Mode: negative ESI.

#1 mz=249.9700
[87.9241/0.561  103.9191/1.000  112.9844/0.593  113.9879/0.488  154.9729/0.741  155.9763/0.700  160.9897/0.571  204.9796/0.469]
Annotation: Reads as inorganic or metal-containing ion. Estimated probability 0.80. The spectrum may be mixed. RT 949 s. CE 30.

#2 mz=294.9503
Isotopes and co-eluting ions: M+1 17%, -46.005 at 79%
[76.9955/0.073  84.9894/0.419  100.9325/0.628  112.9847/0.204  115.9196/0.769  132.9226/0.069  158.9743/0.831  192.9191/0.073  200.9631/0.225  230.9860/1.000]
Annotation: Reads as inorganic or metal-containing ion. Estimated probability 0.80. RT 956 s. CE 30.

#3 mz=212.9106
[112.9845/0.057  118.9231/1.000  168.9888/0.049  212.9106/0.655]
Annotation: Reads as inorganic or metal-containing ion. Estimated probability 0.80. RT 929 s. CE 30.

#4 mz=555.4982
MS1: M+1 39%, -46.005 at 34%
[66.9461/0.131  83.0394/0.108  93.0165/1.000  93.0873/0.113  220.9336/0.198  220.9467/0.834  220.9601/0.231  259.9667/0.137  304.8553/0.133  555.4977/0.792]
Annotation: Tentative composition C34H67O5-. Another ion of the same compound would help confirm this. Some main peaks are unassigned, so the spectrum may be mixed. RT 969 s. CE 30.

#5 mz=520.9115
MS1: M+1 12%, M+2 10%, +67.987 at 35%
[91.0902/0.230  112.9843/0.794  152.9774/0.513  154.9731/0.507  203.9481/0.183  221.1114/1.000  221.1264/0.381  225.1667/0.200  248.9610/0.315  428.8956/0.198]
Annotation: Reads as inorganic or metal-containing ion. Estimated probability 0.80. RT 918 s. CE 30.

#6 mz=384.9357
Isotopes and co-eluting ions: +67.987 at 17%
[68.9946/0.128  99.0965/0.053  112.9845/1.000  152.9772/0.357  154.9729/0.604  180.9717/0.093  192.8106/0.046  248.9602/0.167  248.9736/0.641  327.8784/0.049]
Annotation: Reads as inorganic or metal-containing ion. Estimated probability 0.80. RT 941 s. CE 30.

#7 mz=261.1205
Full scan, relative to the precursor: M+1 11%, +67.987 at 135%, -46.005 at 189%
[90.9325/0.245  102.9325/0.122  112.9845/0.119  128.8821/0.391  146.9226/0.228  159.1242/0.143[C6H15N4O-]  172.8725/0.106  187.1195/1.000[C7H15N4O2- (loss of C2H2O3)]  215.1146/0.930[C8H15N4O3- (loss of CH2O2)]  224.9976/0.124]
Annotation: Tentative composition C9H17N4O5-. Estimated probability 0.71. RT 969 s. CE 30.

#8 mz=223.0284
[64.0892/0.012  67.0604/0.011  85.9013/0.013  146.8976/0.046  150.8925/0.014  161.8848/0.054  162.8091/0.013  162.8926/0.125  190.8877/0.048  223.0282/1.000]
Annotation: Reads as inorganic or metal-containing ion. Estimated probability 0.80. RT 969 s. CE 30.

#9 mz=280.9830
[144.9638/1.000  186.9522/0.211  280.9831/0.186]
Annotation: Reads as inorganic or metal-containing ion. Estimated probability 0.80. The spectrum may be mixed. RT 921 s. CE 30.

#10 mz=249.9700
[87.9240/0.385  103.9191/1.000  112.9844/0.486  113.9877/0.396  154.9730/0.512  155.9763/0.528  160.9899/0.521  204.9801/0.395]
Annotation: Reads as inorganic or metal-containing ion. Estimated probability 0.80. The spectrum may be mixed. RT 917 s. CE 30.

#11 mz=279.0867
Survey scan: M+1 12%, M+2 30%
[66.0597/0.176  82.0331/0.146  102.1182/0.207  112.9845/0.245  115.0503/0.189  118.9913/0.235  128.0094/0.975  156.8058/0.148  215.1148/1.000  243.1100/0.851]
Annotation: Mass differences fit HCl to 243.1100. Formula candidates: C9H16ClN4O4- (score 0.10, explains 41%). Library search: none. RT 964 s. CE 30.

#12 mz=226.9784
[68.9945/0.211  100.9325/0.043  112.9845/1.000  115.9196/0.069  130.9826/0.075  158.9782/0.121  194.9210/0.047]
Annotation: Reads as inorganic or metal-containing ion. Estimated probability 0.80. RT 954 s. CE 30.

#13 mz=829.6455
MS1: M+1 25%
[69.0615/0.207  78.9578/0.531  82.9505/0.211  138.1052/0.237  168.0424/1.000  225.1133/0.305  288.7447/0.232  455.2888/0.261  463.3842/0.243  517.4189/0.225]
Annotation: Tentative composition C46H90N2O8P-. A better scan would help confirm this. RT 936 s. CE 30.

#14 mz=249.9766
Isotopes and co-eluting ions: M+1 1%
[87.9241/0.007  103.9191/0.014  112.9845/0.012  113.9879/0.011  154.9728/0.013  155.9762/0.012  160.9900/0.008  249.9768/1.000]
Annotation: Reads as inorganic or metal-containing ion. Estimated probability 0.80. RT 923 s. CE 30.

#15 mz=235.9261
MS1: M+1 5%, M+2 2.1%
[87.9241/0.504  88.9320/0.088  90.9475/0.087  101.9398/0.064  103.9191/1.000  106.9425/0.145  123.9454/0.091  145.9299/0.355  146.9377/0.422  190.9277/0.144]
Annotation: Reads as inorganic or metal-containing ion. Estimated probability 0.80. RT 948 s. CE 30.

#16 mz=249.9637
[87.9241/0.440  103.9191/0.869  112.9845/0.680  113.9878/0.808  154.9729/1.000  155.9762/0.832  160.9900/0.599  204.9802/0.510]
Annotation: Reads as inorganic or metal-containing ion. Estimated probability 0.80. The spectrum may be mixed. RT 923 s. CE 30.

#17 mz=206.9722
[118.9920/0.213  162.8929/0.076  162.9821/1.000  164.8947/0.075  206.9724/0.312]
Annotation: Reads as inorganic or metal-containing ion. Estimated probability 0.80. RT 955 s. CE 30.

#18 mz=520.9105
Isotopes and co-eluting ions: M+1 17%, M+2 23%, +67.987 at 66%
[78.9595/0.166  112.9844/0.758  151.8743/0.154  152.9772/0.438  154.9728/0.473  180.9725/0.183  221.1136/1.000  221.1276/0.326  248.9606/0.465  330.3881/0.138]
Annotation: Reads as inorganic or metal-containing ion. Estimated probability 0.80. RT 953 s. CE 30.

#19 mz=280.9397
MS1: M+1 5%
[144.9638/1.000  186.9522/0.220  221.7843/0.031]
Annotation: Reads as inorganic or metal-containing ion. Estimated probability 0.80. RT 922 s. CE 30.

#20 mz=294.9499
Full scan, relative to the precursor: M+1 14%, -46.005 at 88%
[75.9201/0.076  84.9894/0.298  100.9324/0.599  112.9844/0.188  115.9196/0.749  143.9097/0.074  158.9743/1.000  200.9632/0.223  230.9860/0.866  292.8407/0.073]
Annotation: Reads as inorganic or metal-containing ion. Estimated probability 0.80. RT 919 s. CE 30.

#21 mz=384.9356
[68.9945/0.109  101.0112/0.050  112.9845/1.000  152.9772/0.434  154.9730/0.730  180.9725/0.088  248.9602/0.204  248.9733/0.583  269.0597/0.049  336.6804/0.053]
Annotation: Reads as inorganic or metal-containing ion. Estimated probability 0.80. RT 962 s. CE 30.

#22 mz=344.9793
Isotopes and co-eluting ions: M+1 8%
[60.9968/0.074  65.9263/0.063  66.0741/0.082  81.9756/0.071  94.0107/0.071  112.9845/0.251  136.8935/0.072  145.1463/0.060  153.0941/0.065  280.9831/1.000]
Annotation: Reads as inorganic or metal-containing ion. Estimated probability 0.65. RT 954 s. CE 30.

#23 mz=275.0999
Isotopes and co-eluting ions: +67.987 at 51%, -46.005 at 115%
[100.9324/0.302  113.0345/0.470[C4H5N2O2-]  115.0502/0.309[C4H7N2O2-]  115.9196/0.632  139.0012/0.142[C4HN3O3-•]  158.9748/0.210  201.0992/0.182[C7H13N4O3- (loss of C2H2O3)]  223.7547/0.226  223.7695/0.139  229.0941/1.000[C8H13N4O4- (loss of CH2O2)]]
Annotation: Tentative composition C9H15N4O6-. Estimated probability 0.64. RT 922 s. CE 30.

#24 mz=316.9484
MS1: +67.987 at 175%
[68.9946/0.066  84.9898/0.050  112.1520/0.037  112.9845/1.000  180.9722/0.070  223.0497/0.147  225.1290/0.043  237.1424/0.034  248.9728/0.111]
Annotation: Reads as inorganic or metal-containing ion. Estimated probability 0.80. RT 965 s. CE 30.

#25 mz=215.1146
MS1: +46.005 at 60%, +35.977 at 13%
[87.0552/0.122  112.9846/0.036  113.0345/0.076[C4H5N2O2-]  120.9215/0.142  120.9265/0.044  127.0504/0.038  142.0979/0.054[C6H12N3O- (loss of C2H3NO2)]  159.1244/0.641[C6H15N4O- (loss of C2O2)]  187.1195/1.000[C7H15N4O2- (loss of CO)]  215.1147/0.251[C8H15N4O3- precursor]]
Annotation: Likely formula C8H16N4O3 ([M-H]-, ion C8H15N4O3-). Class: Carboxylic acids and derivatives. Estimated probability 0.90. RT 950 s. CE 30.
Possible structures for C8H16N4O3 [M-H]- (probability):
- NCCN(C=O)CC(=O)NCCNC=O (in silico): 0.05
- O=CNCCNCC(=O)NCCNC=O (in silico): 0.05
- not listed: 0.90

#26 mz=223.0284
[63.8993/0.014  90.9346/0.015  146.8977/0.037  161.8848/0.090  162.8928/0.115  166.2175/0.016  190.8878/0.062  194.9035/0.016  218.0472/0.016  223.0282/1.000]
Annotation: Reads as inorganic or metal-containing ion. Estimated probability 0.80. RT 921 s. CE 30.

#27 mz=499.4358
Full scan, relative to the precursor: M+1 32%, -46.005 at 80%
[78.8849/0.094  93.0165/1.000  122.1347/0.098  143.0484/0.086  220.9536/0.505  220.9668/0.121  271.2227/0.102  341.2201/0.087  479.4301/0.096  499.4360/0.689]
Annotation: Tentative composition C30H59O5-. Another ion of the same compound would help confirm this. Some main peaks are unassigned, so the spectrum may be mixed. RT 969 s. CE 30.

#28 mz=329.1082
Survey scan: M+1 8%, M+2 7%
[68.9945/0.224  112.9845/1.000[C2F3O2-]  222.8614/0.054]
Annotation: Likely formula C8H16N4O3 ([M+CF3COO]-, ion C10H16F3N4O5-). Class: Carboxylic acids and derivatives. Another ion of the same compound would help confirm this. Estimated probability 0.83. RT 958 s. CE 30.

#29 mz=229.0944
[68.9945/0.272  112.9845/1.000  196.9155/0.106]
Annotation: Tentative composition C8H13N4O4-. Another ion of the same compound would help confirm this. Some main peaks are unassigned, so the spectrum may be mixed. The spectrum may be mixed. RT 952 s. CE 30.

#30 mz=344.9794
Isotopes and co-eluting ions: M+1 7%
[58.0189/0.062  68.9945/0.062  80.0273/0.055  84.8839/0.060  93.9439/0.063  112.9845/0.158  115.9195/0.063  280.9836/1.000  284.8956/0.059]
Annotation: Formula candidates: C16H11BrClN2- (score 0.13, explains 40%). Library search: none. RT 933 s. CE 30.

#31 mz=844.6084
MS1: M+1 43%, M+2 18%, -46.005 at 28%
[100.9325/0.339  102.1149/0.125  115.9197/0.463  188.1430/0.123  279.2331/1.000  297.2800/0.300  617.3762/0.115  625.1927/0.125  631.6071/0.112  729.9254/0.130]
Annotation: Tentative composition C46H87NO10P-. RT 928 s. CE 30.

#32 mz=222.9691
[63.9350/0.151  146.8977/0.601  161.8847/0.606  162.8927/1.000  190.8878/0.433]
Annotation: Reads as inorganic or metal-containing ion. Estimated probability 0.80. The spectrum may be mixed. RT 923 s. CE 30.

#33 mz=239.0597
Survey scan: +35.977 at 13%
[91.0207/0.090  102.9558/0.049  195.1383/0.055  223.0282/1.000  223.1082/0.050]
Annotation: Formula candidates: C8H15O6S- (score 0.26, explains 39%). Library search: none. RT 920 s. CE 30.

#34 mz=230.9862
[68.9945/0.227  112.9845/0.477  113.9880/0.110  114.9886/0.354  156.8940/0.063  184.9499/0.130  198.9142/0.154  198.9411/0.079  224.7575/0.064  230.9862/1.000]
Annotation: Reads as inorganic or metal-containing ion. Estimated probability 0.80. RT 946 s. CE 30.

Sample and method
MS platform: Thermo Q Exactive HF-X Orbitrap
Run type: pooled QC
Method: reversed phase C30, polarity switching
Sample metadata: sample source: Plasma VLDL Fraction; sec fraction: QC Pool; chromatography: Reversed phase; Thermo Accucore C30 (150 x 2.1 mm, 2.6 µm); material: Blood (plasma)
Study: Lipidomics characterization from plasma VLDL fractions isolated from human PNPLA3 wild type and human PNPLA3(I148M) knock in mice.
